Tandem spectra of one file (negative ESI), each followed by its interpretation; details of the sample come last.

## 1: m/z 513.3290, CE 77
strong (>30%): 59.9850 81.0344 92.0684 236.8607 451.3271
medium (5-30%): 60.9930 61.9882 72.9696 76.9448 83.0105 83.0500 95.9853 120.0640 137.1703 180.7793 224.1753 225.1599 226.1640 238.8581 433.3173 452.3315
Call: No formula scored well. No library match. The spectrum may be mixed. tR 1083 s.

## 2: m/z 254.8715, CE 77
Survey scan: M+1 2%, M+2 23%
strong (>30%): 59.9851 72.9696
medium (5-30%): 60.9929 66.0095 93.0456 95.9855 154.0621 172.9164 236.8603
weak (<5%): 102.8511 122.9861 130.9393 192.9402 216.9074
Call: Reads as inorganic or metal-containing ion. tR 1080 s.

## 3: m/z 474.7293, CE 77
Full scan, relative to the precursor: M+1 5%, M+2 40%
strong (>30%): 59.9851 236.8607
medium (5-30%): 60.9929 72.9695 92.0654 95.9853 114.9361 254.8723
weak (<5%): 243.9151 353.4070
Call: Reads as inorganic or metal-containing ion. tR 1082 s.

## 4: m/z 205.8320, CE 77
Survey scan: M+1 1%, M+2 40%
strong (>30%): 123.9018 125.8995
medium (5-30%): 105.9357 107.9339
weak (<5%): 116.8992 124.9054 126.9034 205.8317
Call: Reads as inorganic or metal-containing ion. tR 1084 s.

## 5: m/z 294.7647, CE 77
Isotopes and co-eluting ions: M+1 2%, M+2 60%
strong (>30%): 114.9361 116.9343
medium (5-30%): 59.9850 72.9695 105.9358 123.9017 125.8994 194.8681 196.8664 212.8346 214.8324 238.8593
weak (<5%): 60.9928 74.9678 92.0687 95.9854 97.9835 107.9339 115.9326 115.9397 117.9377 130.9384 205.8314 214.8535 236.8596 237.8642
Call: Reads as inorganic or metal-containing ion. tR 1085 s.

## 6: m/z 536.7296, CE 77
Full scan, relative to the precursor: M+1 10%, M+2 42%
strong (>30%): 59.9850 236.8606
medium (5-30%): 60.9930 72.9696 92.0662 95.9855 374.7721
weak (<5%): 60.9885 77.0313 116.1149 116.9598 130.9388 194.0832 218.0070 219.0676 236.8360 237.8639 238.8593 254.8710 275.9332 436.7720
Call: Reads as inorganic or metal-containing ion. tR 1083 s.

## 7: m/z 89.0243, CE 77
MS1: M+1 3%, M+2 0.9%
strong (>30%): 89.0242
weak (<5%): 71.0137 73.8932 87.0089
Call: Ion C3H5O3-, likely [M-H]- of C3H6O3; structure open. tR 1084 s.

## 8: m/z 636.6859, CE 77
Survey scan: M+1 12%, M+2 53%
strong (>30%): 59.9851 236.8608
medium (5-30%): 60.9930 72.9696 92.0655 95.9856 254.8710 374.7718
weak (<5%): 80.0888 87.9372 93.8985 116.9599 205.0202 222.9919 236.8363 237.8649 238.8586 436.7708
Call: Reads as inorganic or metal-containing ion. tR 1083 s.

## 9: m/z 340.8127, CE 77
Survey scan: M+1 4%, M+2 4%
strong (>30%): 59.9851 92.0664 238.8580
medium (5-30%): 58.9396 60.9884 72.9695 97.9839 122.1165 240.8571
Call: Reads as inorganic or metal-containing ion. tR 1081 s.

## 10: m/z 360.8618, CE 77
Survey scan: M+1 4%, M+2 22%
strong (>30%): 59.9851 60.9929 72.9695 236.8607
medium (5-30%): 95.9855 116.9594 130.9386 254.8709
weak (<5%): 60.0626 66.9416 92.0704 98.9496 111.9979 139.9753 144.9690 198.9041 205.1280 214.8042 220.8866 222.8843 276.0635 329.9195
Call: Reads as inorganic or metal-containing ion. tR 1081 s.

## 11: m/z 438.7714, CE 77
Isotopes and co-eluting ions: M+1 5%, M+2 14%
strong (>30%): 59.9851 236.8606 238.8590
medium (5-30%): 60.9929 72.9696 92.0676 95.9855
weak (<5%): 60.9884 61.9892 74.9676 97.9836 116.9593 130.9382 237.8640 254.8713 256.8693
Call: Reads as inorganic or metal-containing ion. tR 1082 s.

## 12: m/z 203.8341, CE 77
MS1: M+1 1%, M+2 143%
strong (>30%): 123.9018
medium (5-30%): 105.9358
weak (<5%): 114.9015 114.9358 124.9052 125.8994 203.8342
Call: Reads as inorganic or metal-containing ion. tR 1085 s.

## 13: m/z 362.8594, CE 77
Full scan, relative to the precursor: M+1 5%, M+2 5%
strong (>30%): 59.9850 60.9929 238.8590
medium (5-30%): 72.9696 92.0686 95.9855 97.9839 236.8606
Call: Reads as inorganic or metal-containing ion. tR 1081 s.

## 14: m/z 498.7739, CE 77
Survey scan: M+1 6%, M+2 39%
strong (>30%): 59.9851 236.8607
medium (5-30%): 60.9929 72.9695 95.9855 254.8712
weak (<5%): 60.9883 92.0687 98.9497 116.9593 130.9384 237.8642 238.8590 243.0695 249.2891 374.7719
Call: Reads as inorganic or metal-containing ion. tR 1082 s.

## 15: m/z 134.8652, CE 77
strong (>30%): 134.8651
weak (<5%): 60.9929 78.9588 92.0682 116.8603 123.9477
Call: Reads as inorganic or metal-containing ion. tR 1083 s.

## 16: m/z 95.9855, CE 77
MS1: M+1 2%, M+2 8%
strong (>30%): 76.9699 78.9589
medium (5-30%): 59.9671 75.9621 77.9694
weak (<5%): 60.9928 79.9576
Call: Reads as inorganic or metal-containing ion. tR 1084 s.

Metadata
Mass spectrometer: Thermo Q Exactive Orbitrap
Study design: Ovarian cancer cell lines OVCAR-5 and CaOV3 and their carboplatin-resistant derivatives were compared by untargeted metabolomics to find features of chemoresistance. Media-only controls, extraction blanks and pooled QCs were also run.
Sample: method: MS/MS negative mode; run type: pooled QC; chromatography: HILIC; SeQuant ZIC-pHILIC (150 x 4.2 mm, 5 um); material: Cultured cells
Data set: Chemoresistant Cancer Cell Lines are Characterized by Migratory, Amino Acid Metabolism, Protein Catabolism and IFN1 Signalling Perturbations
